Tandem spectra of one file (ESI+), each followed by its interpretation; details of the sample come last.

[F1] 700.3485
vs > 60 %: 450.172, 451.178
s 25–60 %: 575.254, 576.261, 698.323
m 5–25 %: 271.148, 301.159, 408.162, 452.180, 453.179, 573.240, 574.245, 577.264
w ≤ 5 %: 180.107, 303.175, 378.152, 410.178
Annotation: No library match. No confident formula. Eluted at 259 s.

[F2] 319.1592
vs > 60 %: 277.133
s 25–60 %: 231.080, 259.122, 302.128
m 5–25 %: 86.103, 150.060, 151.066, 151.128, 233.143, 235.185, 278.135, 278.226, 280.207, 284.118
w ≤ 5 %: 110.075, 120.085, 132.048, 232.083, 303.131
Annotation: Reads as metal adduct ion. Eluted at 174 s.

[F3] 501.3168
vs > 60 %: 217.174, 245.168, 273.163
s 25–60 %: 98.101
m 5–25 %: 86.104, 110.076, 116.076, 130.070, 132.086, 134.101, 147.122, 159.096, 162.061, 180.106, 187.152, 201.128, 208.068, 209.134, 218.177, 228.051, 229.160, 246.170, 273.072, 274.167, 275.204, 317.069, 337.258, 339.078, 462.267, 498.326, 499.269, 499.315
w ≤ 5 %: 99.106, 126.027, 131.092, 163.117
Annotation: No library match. Candidate ion formulas, none certain: C29H45N2O3S+ (68% of fragment height). Eluted at 278 s.

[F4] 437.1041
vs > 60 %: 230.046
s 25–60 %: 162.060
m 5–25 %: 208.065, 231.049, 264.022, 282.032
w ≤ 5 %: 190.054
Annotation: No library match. Candidate ion formulas, none certain: C19H21N2O8S+ (100% of fragment height). Eluted at 166 s.

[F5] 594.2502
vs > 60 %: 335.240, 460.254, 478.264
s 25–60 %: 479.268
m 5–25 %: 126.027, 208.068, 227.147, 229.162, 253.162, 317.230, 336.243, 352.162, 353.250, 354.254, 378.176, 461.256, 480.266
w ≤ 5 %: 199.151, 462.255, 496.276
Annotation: Ion C26H44NO10S2+, likely [M+H]+ of C26H43NO10S2; structure open. Eluted at 244 s.
Fragment ions: 227.147 C13H23OS+ | 496.276 C26H42NO6S+ loss of H2O4S

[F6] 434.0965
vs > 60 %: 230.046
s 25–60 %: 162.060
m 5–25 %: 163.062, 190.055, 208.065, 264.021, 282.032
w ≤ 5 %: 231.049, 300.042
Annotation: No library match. Candidate ion formulas, none certain: C15H21N3O10P+ (100% of fragment height). Eluted at 169 s.

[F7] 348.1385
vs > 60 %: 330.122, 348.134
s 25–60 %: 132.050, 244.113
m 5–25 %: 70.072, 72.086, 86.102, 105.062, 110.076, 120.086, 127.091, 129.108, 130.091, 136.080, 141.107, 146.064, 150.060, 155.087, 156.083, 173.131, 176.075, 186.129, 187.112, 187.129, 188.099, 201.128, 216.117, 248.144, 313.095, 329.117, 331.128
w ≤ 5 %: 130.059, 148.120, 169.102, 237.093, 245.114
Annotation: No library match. No confident formula. Small ions: 156.083 C11H10N+, 155.087 C12H11+. Eluted at 180 s.

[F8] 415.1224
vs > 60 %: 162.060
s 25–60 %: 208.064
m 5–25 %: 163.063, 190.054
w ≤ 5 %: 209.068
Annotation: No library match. Candidate ion formulas, none certain: C14H27N2O8S2+ (100% of fragment height). Eluted at 169 s.

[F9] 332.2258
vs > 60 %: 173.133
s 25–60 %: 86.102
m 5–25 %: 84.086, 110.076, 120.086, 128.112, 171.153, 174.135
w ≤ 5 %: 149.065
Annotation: Best ion formula, uncertain: C20H30NO3+. This spectrum alone may not be enough to confirm it. Eluted at 201 s.
Fragment ions: 173.133 C13H17+

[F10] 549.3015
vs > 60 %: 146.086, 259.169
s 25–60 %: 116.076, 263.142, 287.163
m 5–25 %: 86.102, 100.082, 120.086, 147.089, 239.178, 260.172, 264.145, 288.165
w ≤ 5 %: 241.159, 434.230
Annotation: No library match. Candidate ion formulas, none certain: C29H45N2O6S+ (85% of fragment height). Eluted at 229 s.

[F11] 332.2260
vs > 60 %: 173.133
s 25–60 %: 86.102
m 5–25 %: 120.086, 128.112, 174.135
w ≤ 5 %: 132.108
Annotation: Best ion formula, uncertain: C20H30NO3+. This spectrum alone may not be enough to confirm it. Eluted at 206 s.
Fragment ions: 173.133 C13H17+

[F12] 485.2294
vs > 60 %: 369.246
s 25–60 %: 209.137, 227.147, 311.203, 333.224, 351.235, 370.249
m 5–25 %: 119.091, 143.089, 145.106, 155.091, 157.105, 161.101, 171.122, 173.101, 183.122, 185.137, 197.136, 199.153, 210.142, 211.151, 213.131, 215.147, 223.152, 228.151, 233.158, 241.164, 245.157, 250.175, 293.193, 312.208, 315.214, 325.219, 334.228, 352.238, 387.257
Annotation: Best ion formula, uncertain: C24H38O8P+. Eluted at 272 s.

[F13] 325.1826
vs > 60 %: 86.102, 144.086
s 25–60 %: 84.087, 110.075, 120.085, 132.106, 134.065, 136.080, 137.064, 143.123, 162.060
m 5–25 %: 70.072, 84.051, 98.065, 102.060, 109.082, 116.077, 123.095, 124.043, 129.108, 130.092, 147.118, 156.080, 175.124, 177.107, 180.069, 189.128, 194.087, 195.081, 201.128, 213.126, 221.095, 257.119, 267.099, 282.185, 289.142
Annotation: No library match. No confident formula. Precursor loses C5H8 to 257.119. Small ions: 147.118 C11H15+. Eluted at 162 s.

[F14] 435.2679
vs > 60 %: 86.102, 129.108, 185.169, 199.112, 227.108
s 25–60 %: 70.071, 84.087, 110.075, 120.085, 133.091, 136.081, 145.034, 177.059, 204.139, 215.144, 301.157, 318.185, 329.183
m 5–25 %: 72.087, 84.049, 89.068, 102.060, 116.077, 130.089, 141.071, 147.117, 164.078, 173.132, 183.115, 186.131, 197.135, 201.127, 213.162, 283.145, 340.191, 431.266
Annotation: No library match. No confident formula. Small ions: 141.071 C11H9+. Eluted at 198 s.

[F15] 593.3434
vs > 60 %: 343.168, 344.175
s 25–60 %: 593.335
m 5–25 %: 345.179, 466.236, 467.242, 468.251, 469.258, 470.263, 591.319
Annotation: Ion C33H45N4O6+, likely [M+H]+ of C33H44N4O6; structure open. Eluted at 265 s.
Fragment ions: 466.236 C26H32N3O5+ | 467.242 C28H35O6+ | 468.251 C26H34N3O5+ | 469.258 C28H37O6+ | 593.335 precursor
Candidates for C33H44N4O6 [M+H]+, with the chance of each: CCC1=C(C)C(=O)NC1CC1=NC(=Cc2[nH]c(CC3NC(=O)C(CC)C3C)c(C)c2CCC(=O)O)C(CCC(=O)O)=C1C (in silico): 12% | CCC=C(C)C(Cc1[nH]c(C=C2N=C(CC3NC(=O)C(C)=C3CC)C(C)=C2CCC(=O)O)c(CCC(=O)O)c1C)NC=O: 4% | none of these: 84%

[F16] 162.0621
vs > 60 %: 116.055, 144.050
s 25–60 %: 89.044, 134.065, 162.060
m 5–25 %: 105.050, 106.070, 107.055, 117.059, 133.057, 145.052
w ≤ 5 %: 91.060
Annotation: Ion C6H12NO2S+, likely [M+H]+ of C6H11NO2S; structure open. Eluted at 164 s.
Fragment ions: 106.070 C4H12NS+ loss of C2O2 | 107.055 C4H11OS+ loss of C2HNO | 116.055 C5H10NS+ loss of CH2O2 | 134.065 C5H12NOS+ loss of CO | 144.050 C6H10NOS+ loss of H2O | 162.060 precursor

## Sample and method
Organism: Mus musculus
Mass spectrometer: impact
Study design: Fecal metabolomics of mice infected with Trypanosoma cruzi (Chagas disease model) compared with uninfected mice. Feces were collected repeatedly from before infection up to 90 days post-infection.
This injection: extract: 50% methanol; method: LC-MS C18 positive ESI, maXis Impact; health: Chagas disease (infected); latitude and longitude as deposited: 32.84 N, 117.26 W; infection phase: post; time: day 64 post-infection; material: feces; treatment: Trypanosoma cruzi infection (CL+Luc)
Keywords: Chagas, fecal, Trypanosoma cruzi
